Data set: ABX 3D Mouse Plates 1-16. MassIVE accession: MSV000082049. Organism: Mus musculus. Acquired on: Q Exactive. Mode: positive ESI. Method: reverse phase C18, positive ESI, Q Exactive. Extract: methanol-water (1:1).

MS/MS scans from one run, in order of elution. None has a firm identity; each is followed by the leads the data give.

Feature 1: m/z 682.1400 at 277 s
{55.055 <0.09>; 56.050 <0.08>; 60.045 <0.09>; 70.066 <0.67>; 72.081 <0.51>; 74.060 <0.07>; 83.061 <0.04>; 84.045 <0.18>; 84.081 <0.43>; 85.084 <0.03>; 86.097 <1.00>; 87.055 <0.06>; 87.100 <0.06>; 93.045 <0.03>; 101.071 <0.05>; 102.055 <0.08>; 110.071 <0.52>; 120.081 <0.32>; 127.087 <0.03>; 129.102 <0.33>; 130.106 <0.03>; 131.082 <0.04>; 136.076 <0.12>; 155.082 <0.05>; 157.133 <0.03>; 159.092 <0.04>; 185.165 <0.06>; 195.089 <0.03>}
By mass alone: 136.076 C8H10NO+, 129.102 C6H13N2O+, 120.081 C8H10N+, 110.071 C5H8N3+, 102.055 C4H8NO2+, 87.055 C3H7N2O+, 86.097 C5H12N+, 84.081 C5H10N+, 84.045 C4H6NO+, 74.060 C3H8NO+, 72.081 C4H10N+, 70.066 C4H8N+, 60.045 C2H6NO+, 56.050 C3H6N+, 55.055 C4H7+. Possible markers: 120.081 (phenylalanine immonium), 110.071 (histidine immonium), 86.097 (leucine or isoleucine immonium). No formula scored well. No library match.

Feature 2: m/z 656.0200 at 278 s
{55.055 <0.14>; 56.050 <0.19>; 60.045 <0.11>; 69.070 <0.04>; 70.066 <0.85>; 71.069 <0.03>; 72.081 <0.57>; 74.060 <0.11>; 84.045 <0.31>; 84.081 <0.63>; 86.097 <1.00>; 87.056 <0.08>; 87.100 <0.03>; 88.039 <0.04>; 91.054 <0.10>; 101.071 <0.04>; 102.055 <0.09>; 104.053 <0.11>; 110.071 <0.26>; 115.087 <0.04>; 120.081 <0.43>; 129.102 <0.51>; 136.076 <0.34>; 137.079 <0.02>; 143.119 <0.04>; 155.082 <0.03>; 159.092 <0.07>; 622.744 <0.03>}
By mass alone: 159.092 C10H11N2+, 136.076 C8H10NO+, 129.102 C6H13N2O+, 120.081 C8H10N+, 110.071 C5H8N3+, 102.055 C4H8NO2+, 91.054 C7H7+, 87.056 C3H7N2O+, 86.097 C5H12N+, 84.081 C5H10N+, 84.045 C4H6NO+, 74.060 C3H8NO+, 72.081 C4H10N+, 70.066 C4H8N+, 60.045 C2H6NO+, 56.050 C3H6N+, 55.055 C4H7+. Possible markers: 136.076 (tyrosine immonium), 120.081 (phenylalanine immonium), 110.071 (histidine immonium). No formula scored well. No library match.

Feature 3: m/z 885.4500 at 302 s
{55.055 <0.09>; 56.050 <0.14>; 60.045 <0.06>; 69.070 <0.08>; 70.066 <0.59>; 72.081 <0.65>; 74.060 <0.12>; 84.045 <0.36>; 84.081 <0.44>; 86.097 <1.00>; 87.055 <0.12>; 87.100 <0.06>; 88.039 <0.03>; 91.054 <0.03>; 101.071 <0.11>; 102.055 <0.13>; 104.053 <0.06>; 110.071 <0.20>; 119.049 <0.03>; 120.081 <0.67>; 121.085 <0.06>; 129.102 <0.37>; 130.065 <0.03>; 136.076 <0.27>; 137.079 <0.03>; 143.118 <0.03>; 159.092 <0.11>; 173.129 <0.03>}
By mass alone: 159.092 C10H11N2+, 136.076 C8H10NO+, 129.102 C6H13N2O+, 120.081 C8H10N+, 110.071 C5H8N3+, 102.055 C4H8NO2+, 101.071 C4H9N2O+, 87.055 C3H7N2O+, 86.097 C5H12N+, 84.081 C5H10N+, 84.045 C4H6NO+, 74.060 C3H8NO+, 72.081 C4H10N+, 70.066 C4H8N+, 69.070 C5H9+, 60.045 C2H6NO+, 56.050 C3H6N+, 55.055 C4H7+. Possible markers: 136.076 (tyrosine immonium), 120.081 (phenylalanine immonium), 110.071 (histidine immonium). No formula scored well. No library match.

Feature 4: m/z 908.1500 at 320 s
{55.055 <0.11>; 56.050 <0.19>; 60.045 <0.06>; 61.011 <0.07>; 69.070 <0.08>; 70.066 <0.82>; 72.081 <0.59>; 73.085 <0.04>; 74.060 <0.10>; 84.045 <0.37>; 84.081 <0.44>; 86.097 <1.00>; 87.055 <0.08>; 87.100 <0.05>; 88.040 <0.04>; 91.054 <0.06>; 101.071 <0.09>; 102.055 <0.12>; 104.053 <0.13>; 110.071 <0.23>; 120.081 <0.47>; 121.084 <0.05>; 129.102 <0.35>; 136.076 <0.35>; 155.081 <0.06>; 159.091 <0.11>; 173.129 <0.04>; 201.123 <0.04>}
By mass alone: 159.091 C10H11N2+, 155.081 C7H11N2O2+, 136.076 C8H10NO+, 129.102 C6H13N2O+, 120.081 C8H10N+, 110.071 C5H8N3+, 102.055 C4H8NO2+, 101.071 C4H9N2O+, 91.054 C7H7+, 87.055 C3H7N2O+, 86.097 C5H12N+, 84.081 C5H10N+, 84.045 C4H6NO+, 74.060 C3H8NO+, 72.081 C4H10N+, 70.066 C4H8N+, 69.070 C5H9+, 60.045 C2H6NO+, 56.050 C3H6N+, 55.055 C4H7+. Possible markers: 136.076 (tyrosine immonium), 120.081 (phenylalanine immonium), 110.071 (histidine immonium). No formula scored well. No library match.

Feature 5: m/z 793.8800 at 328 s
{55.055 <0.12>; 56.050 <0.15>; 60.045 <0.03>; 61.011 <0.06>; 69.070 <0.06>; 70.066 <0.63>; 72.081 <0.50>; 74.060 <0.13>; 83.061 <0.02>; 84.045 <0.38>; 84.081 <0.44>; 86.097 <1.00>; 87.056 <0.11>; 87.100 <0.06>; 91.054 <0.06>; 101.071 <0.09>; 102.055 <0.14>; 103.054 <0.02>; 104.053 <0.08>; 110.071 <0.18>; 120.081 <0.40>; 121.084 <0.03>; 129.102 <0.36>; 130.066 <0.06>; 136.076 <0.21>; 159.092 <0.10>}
By mass alone: 159.092 C10H11N2+, 136.076 C8H10NO+, 130.066 C9H8N+, 129.102 C6H13N2O+, 120.081 C8H10N+, 110.071 C5H8N3+, 102.055 C4H8NO2+, 101.071 C4H9N2O+, 91.054 C7H7+, 87.056 C3H7N2O+, 86.097 C5H12N+, 84.081 C5H10N+, 84.045 C4H6NO+, 74.060 C3H8NO+, 72.081 C4H10N+, 70.066 C4H8N+, 69.070 C5H9+, 56.050 C3H6N+, 55.055 C4H7+. Possible markers: 136.076 (tyrosine immonium), 120.081 (phenylalanine immonium), 110.071 (histidine immonium). No formula scored well. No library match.

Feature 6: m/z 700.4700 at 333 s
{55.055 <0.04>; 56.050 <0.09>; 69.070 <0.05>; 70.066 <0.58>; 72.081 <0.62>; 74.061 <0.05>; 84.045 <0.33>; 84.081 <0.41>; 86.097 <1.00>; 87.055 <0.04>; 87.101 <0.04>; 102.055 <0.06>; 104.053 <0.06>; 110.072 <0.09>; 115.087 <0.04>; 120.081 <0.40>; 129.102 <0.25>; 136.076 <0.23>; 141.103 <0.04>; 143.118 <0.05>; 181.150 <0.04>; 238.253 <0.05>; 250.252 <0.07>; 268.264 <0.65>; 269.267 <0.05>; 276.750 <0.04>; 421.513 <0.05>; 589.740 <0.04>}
By mass alone: 143.118 C7H15N2O+, 136.076 C8H10NO+, 129.102 C6H13N2O+, 120.081 C8H10N+, 110.072 C5H8N3+, 102.055 C4H8NO2+, 86.097 C5H12N+, 84.081 C5H10N+, 84.045 C4H6NO+, 72.081 C4H10N+, 70.066 C4H8N+, 56.050 C3H6N+. Possible markers: 136.076 (tyrosine immonium), 120.081 (phenylalanine immonium), 86.097 (leucine or isoleucine immonium). Candidate ion formulas, none certain: C43H62N3O5+, score 0.13. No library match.

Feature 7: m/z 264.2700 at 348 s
{55.055 <0.07> C4H7+; 57.070 <0.05> C4H9+; 67.055 <0.10> C5H7+ loss of C13H27N; 69.070 <0.09> C5H9+ loss of C13H25N; 79.054 <0.13> C6H7+ loss of C12H27N; 81.070 <0.16> C6H9+ loss of C12H25N; 82.065 <0.07> C5H8N+ loss of C13H26; 83.086 <0.05> C6H11+ loss of C12H23N; 91.054 <0.08> C7H7+ loss of C11H27N; 93.070 <0.20> C7H9+ loss of C11H25N; 94.074 <0.03>; 95.086 <0.15> C7H11+ loss of C11H23N; 105.070 <0.09> C8H9+ loss of C10H25N; 107.086 <0.11> C8H11+ loss of C10H23N; 109.101 <0.08> C8H13+ loss of C10H21N; 119.086 <0.11> C9H11+ loss of C9H23N; 121.101 <0.12> C9H13+ loss of C9H21N; 131.086 <0.03>; 133.101 <0.11> C10H13+ loss of C8H21N; 135.117 <0.07> C10H15+ loss of C8H19N; 147.117 <0.11>; 149.133 <0.06> C11H17+ loss of C7H17N; 161.095 <0.04>; 161.132 <0.06>; 163.148 <0.05> C12H19+ loss of C6H15N; 175.112 <0.05>; 203.180 <0.05>; 264.269 <1.00> precursor}
Tentative composition C18H34N+. Confidence 0.72.

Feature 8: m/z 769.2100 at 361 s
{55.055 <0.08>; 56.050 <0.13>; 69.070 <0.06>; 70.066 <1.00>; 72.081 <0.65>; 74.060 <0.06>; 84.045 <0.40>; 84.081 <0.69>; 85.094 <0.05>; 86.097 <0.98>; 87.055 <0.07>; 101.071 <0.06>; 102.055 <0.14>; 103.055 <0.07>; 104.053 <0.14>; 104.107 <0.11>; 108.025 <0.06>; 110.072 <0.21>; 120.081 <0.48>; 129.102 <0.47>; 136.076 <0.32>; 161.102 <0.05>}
By mass alone: 136.076 C8H10NO+, 129.102 C6H13N2O+, 120.081 C8H10N+, 110.072 C5H8N3+, 104.107 C5H14NO+, 103.055 C8H7+, 102.055 C4H8NO2+, 101.071 C4H9N2O+, 87.055 C3H7N2O+, 86.097 C5H12N+, 84.081 C5H10N+, 84.045 C4H6NO+, 74.060 C3H8NO+, 72.081 C4H10N+, 70.066 C4H8N+, 69.070 C5H9+, 56.050 C3H6N+, 55.055 C4H7+. Possible markers: 136.076 (tyrosine immonium), 120.081 (phenylalanine immonium), 110.072 (histidine immonium). No formula scored well. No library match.

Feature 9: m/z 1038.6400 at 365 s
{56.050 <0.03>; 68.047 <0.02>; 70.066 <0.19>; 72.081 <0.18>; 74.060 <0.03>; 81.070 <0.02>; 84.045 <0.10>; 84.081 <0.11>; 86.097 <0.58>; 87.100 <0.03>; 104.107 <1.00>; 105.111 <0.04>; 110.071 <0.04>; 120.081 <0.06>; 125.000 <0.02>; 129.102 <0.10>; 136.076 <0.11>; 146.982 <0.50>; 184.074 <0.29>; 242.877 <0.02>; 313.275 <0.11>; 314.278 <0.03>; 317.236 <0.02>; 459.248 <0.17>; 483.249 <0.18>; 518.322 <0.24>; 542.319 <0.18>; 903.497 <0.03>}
By mass alone: 136.076 C8H10NO+, 129.102 C6H13N2O+, 120.081 C8H10N+, 104.107 C5H14NO+, 86.097 C5H12N+, 84.081 C5H10N+, 84.045 C4H6NO+, 72.081 C4H10N+, 70.066 C4H8N+. Possible markers: 104.107 (choline), 70.066 (proline immonium). No formula scored well. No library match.
